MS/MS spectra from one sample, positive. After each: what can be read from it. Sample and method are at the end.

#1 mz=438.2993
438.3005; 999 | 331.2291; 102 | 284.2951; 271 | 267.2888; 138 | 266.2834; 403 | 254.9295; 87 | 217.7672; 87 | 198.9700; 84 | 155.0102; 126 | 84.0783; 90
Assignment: The ion is C21H45NO6P+. A better scan would help confirm this. Elutes at 368 s.

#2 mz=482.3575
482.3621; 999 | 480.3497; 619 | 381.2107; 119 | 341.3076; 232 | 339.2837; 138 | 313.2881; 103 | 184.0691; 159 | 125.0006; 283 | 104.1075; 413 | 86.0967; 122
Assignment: The ion is C24H53NO6P+. A better scan would help confirm this. Elutes at 392 s.

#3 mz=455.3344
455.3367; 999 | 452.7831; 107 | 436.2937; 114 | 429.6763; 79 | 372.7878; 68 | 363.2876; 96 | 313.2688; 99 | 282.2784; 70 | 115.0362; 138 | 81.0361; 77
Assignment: Tentative composition C24H48NaO6+. A better scan would help confirm this. Elutes at 386 s.

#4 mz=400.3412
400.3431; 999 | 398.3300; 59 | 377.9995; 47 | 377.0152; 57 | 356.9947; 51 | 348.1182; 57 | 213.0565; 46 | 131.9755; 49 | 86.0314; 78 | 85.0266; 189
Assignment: Tentative composition C23H46NO4+. Elutes at 371 s.

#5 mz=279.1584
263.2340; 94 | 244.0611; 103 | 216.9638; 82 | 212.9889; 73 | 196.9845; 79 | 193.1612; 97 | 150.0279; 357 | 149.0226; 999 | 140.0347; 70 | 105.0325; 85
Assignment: Peaks explained: 149.0226 C8H5O3+, 105.0325 C7H5O+. Ion C16H23O4+, likely [M+H]+ of C16H22O4; structure open. (p = 0.88). Elutes at 365 s.
Possible structures for C16H22O4 [M+H]+ (probability): 10% Dibutyl phthalate, CCCCOC(=O)c1ccccc1C(=O)OCCCC | 3% Diisobutyl phthalate, CC(C)COC(=O)c1ccccc1C(=O)OCC(C)C | 87% something else

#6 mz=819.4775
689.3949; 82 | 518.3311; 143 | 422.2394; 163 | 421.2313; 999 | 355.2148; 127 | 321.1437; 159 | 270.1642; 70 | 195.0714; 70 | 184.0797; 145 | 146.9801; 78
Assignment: The ion is C36H78NaO14P2+. A better scan would help confirm this. (p = 0.95). Elutes at 358 s.

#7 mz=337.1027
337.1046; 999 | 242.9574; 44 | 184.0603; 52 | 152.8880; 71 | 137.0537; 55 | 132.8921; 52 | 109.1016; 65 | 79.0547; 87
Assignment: Tentative composition C18H18NaO5+. This ion alone may not settle the call. Elutes at 396 s.

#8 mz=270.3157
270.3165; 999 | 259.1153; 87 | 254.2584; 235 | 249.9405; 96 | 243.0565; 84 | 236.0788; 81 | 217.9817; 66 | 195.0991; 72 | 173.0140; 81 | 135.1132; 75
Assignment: Tentative composition C18H40N+. Elutes at 390 s.

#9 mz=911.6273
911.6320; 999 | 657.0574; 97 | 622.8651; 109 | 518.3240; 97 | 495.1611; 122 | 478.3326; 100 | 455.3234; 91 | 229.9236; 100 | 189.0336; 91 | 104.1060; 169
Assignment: The ion is C45H92NaO16+. This ion alone may not settle the call. Elutes at 371 s.

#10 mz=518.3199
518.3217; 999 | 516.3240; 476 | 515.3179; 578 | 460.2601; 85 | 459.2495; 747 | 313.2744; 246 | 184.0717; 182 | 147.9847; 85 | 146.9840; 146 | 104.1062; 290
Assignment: Main product ions: 459.2495 C21H41NaO7P+, 104.1062 C5H14NO+. Tentatively the lipid LPC 16:0 (C24H50NO7P, [M+Na]+). (p = 0.61). Elutes at 369 s.

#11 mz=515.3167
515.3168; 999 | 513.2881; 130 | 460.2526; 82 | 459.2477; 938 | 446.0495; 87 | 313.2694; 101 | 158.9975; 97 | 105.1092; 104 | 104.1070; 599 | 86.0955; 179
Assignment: By mass alone: 104.1070 C5H14NO+, 86.0955 C5H12N+. Possible markers: 104.1070 (choline), 86.0955 (leucine or isoleucine immonium). No confident formula. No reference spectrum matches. Elutes at 370 s.

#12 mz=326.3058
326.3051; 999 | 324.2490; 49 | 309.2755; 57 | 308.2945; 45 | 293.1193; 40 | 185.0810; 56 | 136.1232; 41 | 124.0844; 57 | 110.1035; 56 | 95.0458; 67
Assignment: Losses from the precursor: H2O to 308.2945. The ion is C20H40NO2+. Elutes at 406 s.

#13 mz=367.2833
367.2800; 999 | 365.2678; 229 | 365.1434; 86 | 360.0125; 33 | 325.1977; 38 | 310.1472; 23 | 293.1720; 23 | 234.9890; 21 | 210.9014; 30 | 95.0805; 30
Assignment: The ion is C20H40NaO4+. This ion alone may not settle the call. Elutes at 359 s.

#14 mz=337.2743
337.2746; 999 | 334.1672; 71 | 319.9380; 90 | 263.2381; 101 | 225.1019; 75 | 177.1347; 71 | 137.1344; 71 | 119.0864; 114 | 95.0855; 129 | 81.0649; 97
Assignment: Assigned ions: 119.0864 C9H11+, 95.0855 C7H11+. The ion is C21H37O3+. Elutes at 400 s.

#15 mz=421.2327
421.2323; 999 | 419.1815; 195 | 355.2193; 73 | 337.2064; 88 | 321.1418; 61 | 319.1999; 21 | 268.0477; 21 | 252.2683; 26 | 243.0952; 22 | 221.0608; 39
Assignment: Peaks explained: 321.1418 C12H27NaO6P+, 319.1999 C14H33NaO4P+. Tentative composition C18H39NaO7P+. Elutes at 358 s.

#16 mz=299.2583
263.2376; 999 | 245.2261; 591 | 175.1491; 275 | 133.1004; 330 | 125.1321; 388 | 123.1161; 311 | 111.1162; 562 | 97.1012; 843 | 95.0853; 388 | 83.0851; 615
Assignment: Losses from the precursor: 2 H2O to 263.2376, 3 H2O to 245.2261. Main product ions: 263.2376 C18H31O+, 245.2261 C18H29+, 97.1012 C7H13+, 83.0851 C6H11+. The ion is C18H35O3+. (p = 1.00). Elutes at 355 s.

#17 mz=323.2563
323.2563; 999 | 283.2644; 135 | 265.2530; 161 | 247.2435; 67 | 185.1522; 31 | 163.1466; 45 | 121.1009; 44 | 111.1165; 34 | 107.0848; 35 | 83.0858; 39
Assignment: Main product ions: 283.2644 C18H35O2+, 265.2530 C18H33O+, 247.2435 C18H31+. Tentative composition C18H36NaO3+. (p = 0.85). Elutes at 380 s.

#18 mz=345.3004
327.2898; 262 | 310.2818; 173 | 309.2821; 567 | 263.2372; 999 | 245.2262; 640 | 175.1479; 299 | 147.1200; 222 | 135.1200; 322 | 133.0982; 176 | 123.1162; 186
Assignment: Losses from the precursor: H2O to 327.2898. Fragment formulas: 263.2372 C18H31O+, 245.2262 C18H29+. The ion is C20H41O4+. Elutes at 360 s.

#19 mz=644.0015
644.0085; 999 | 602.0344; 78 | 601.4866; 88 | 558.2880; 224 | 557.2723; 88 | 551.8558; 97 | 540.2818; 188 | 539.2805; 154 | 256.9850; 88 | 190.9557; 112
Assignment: No confident formula. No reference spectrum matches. Elutes at 345 s.

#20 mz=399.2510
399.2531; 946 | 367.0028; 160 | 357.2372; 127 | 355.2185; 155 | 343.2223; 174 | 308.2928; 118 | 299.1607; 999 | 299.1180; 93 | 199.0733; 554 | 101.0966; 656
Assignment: Main product ions: 299.1607 C12H28O6P+, 101.0966 C6H13O+. [M+H]+ of C18H39O7P; a weak lead is Tri(butoxyethyl)phosphate, CCCCOCCOP(=O)(OCCOCCCC)OCCOCCCC or something close to it. Likely class: Organic phosphoric acids and derivatives. (p = 0.65). Elutes at 357 s.
Possible structures for C18H39O7P [M+H]+ (probability): 57% Tri(butoxyethyl)phosphate, CCCCOCCOP(=O)(OCCOCCCC)OCCOCCCC | 12% tris[1-(2-methylpropoxy)ethyl] phosphate, CC(C)COC(C)OP(=O)(OC(C)OCC(C)C)OC(C)OCC(C)C | 31% something else

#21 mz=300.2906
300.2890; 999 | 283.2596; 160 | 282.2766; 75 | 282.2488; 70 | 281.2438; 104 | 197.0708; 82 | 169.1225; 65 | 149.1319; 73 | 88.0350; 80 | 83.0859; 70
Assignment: The ion is C18H38NO2+. Elutes at 396 s.

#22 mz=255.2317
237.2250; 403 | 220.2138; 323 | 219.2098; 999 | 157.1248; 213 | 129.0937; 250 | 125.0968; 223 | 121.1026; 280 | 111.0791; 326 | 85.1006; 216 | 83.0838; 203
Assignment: Losses from the precursor: 2 H2O to 219.2098. Peaks explained: 219.2098 C16H27+, 125.0968 C8H13O+, 85.1006 C6H13+. The ion is C16H31O2+. Elutes at 340 s.

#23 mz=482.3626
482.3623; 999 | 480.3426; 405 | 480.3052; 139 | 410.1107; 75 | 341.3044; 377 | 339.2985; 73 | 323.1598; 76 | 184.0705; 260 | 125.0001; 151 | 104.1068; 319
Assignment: The ion is C24H53NO6P+. A better scan would help confirm this. Elutes at 394 s.

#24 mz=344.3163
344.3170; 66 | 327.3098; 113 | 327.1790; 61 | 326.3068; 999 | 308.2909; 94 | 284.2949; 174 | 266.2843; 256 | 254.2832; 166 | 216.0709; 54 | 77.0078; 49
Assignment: Losses from the precursor: H2O to 326.3068, C2H4O2 to 284.2949. Tentatively the lipid Cer 20:0;O2 (C20H41NO3, [M+H]+). A better scan would help confirm this. (p = 0.54). Elutes at 387 s.

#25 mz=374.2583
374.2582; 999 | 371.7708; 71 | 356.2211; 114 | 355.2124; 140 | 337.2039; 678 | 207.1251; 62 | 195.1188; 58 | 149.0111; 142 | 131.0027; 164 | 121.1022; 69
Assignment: By mass alone: 121.1022 C9H13+. No confident formula. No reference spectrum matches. Elutes at 404 s.

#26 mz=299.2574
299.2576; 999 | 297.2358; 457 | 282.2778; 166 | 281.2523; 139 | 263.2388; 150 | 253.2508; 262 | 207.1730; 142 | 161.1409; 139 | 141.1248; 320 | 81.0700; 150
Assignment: Losses from the precursor: CH2O2 to 253.2508. Assigned ions: 263.2388 C18H31O+, 253.2508 C17H33O+, 81.0700 C6H9+. Tentative composition C18H35O3+. Elutes at 391 s.

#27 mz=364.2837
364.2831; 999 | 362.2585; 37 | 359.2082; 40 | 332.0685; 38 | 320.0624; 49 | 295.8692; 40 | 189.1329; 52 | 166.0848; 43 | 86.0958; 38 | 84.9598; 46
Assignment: The ion is C20H39NNaO3+. This ion alone may not settle the call. Elutes at 374 s.

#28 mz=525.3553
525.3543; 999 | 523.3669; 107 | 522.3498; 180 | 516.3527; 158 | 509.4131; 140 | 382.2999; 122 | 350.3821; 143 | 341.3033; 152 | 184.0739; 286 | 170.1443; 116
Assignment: No confident formula. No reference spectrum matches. Elutes at 399 s.

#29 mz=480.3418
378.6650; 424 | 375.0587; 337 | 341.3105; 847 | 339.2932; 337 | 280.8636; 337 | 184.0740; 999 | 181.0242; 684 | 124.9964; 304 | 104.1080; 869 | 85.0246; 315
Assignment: By mass alone: 104.1080 C5H14NO+. Possible markers: 104.1080 (choline). No confident formula. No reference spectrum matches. Elutes at 387 s.

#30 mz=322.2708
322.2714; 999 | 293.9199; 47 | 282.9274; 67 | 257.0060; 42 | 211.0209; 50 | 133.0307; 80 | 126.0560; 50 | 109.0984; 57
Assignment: The ion is C18H37NNaO2+. This ion alone may not settle the call. Elutes at 397 s.

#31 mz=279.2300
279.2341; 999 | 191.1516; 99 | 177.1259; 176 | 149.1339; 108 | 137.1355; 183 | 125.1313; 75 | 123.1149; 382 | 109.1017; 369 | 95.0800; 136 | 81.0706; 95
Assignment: The ion is C18H31O2+. A better scan would help confirm this. Elutes at 338 s.

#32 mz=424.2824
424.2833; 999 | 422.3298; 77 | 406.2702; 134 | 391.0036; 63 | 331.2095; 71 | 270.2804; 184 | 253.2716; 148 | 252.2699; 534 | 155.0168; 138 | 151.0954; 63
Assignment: Losses from the precursor: H2O to 406.2702. Fragment formulas: 406.2702 C20H41NO5P+, 270.2804 C17H36NO+, 252.2699 C17H34N+. Tentative composition C20H43NO6P+. (p = 0.57). Elutes at 348 s.

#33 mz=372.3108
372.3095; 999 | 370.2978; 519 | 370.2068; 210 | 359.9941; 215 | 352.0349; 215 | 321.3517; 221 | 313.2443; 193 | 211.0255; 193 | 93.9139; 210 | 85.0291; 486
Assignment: Tentative composition C21H42NO4+. Elutes at 332 s.

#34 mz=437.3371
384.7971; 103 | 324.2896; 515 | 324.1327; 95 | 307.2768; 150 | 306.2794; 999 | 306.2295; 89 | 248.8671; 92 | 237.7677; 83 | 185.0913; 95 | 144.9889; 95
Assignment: Assigned ions: 324.2896 C20H38NO2+, 307.2768 C19H35N2O+, 306.2794 C20H36NO+, 185.0913 C8H13N2O3+. Tentative composition C25H45N2O4+. (p = 0.65). Elutes at 389 s.

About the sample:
Organism or sample type: Homo sapiens
Mass spectrometer: impact
Study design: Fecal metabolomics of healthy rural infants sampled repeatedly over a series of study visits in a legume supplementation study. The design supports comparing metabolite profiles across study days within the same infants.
Sample metadata: extract: ethanol-water (9:1); time: day 18; material: feces; clinical group: healthy; method: C18 reverse phase, ESI positive, Maxis Impact HD
Project: Malawi Legume Study
